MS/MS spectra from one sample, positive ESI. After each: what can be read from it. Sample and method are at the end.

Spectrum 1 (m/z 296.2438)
strong (>30%): 117.0910 [C6H13O2+] 251.1853 [C12H27O5+ (C2H7N lost)]
medium (5-30%): 118.0944 135.1012 [C6H15O3+] 175.1329 193.1434 [C9H21O4+] 232.9279 233.1162 252.1887 279.1228
weak (<5%): 99.0806 [C6H11O+] 173.0965 215.1070 261.1118
Assignment: Likely formula C14H30O5 ([M+NH4]+, ion C14H34NO5+). tR 4.4 min.
Ranked candidates for C14H30O5 [M+NH4]+: 0.14 CCOCC(C)OCC(C)OCC(C)OCC(C)O; 0.09 2-[2-[2-(2-ethoxypropoxy)propoxy]propoxy]propan-1-ol, CCOC(C)COC(C)COC(C)COC(C)CO; 0.77 other

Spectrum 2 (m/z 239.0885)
strong (>30%): 239.0891 [C10H16NaO5+ precursor]
medium (5-30%): 104.0705 123.0205 222.1122
weak (<5%): 87.0442 [C4H7O2+] 123.0805 [C8H11O+] 161.0961 175.1119 179.0705 [C10H11O3+ (H5NaO2 lost)] 179.1053 193.1220 204.1240 207.1127 221.1179
Assignment: Likely formula C10H16O5 ([M+Na]+, ion C10H16NaO5+). tR 4.4 min.

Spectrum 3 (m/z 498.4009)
strong (>30%): 453.3436 [C23H49O8+ (C2H7N lost)] 454.3465
medium (5-30%): 100.1121 182.1539 [C11H20NO+] 209.1648 210.1491 [C12H20NO2+] 226.1916 336.2272 435.3330 [C23H47O7+ (C2H9NO lost)] 436.3360
weak (<5%): 128.0706 210.1680 211.1523 326.2800
Assignment: Best ion formula, uncertain: C25H56NO8+. The call may need more than this one scan. tR 4.5 min.

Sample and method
Source given for the study: environmental samples
Instrument: Q Exactive
Preparation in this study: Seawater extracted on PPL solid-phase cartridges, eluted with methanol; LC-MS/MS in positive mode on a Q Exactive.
Extract: PPL solid-phase extraction
Method: positive mode
Material: seawater dissolved organic matter
Study: Marine DOM Hawaii K-Bay Survey
